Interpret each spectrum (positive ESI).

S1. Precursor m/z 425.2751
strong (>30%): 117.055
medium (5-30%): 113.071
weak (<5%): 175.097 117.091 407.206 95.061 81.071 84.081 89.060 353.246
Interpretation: Likely formula C20H40O9 ([M+H]+, ion C20H41O9+). RT 5.7 min.

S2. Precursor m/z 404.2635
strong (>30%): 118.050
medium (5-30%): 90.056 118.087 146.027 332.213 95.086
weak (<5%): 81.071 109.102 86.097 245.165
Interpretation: Ion formula probably C20H38NO7+. The call may need more than this one scan. RT 5.7 min.

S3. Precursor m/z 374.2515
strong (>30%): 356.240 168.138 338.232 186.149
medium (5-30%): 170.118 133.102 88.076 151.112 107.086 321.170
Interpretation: Fragments: 338.232 C19H32NO4+, 186.149 C10H20NO2+, 170.118 C9H16NO2+, 168.138 C10H18NO+, 133.102 C10H13+, 88.076 C4H10NO+. Ion formula probably C19H36NO6+. RT 5.6 min.

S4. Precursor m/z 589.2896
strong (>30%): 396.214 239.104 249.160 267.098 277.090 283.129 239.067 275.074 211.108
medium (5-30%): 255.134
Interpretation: Fragments: 396.214 C19H30N3O6+, 249.160 C14H21N2O2+, 239.104 C11H15N2O4+. Ion formula probably C29H41N4O9+. RT 5.7 min.

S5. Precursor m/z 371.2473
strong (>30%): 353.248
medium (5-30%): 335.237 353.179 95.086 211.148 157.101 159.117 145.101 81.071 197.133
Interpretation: Fragments with one fitting formula: 159.117 C12H15+, 157.101 C12H13+, 145.101 C11H13+, 95.086 C7H11+, 81.071 C6H9+. RT 5.7 min.

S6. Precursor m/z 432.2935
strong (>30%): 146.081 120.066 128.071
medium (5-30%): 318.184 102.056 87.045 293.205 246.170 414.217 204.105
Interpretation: Likely formula C22H41NO7 ([M+H]+, ion C22H42NO7+). A better scan would help confirm this. RT 5.7 min.

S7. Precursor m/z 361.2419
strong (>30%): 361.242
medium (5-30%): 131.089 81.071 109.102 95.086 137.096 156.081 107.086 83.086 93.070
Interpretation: Fragments with one fitting formula: 156.081 C11H10N+, 137.096 C9H13O+, 109.102 C8H13+, 107.086 C8H11+, 95.086 C7H11+, 93.070 C7H9+, 83.086 C6H11+, 81.071 C6H9+. RT 5.7 min.

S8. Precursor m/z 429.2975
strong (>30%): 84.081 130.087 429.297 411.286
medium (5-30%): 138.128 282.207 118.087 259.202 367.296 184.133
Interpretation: Fragments with one fitting formula: 138.128 C9H16N+, 130.087 C6H12NO2+, 118.087 C5H12NO2+, 84.081 C5H10N+. Commonly read as 84.081 (lysine or pipecolate immonium), though other structures fit. Formula candidates: C22H41N2O6+, score 0.72. Top candidate: [M+H]+ of C22H40N2O6. RT 5.6 min.

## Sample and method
Sample origin: Mus musculus
Acquired on: Q Exactive
Preparation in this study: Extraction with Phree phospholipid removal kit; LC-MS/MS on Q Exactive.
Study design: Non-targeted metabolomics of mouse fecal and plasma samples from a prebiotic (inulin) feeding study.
Treatment: inulin prebiotic
Extract: Phree phospholipid removal kit
Material: feces
Study: Plasma and Fecal Samples
